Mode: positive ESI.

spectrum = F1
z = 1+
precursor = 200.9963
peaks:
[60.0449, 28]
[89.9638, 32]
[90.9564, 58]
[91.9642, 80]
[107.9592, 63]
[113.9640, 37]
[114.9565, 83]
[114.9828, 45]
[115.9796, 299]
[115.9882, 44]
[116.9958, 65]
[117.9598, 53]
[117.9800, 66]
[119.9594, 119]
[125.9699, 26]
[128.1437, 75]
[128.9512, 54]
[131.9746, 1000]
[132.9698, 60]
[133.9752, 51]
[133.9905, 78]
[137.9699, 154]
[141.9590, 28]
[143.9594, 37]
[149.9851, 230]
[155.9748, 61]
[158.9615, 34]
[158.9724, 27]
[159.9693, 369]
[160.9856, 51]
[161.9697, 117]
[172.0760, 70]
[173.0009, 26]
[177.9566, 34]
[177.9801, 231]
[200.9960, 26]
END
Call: Likely inorganic or metal-containing ion. Estimated probability 0.80. tR 8.4 min.

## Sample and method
Source: Homo sapiens
Instrument: Q Exactive
Study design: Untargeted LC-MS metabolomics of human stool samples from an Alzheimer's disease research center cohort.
Sample metadata: material: stool
Title: U19 Stanford ADRC Samples
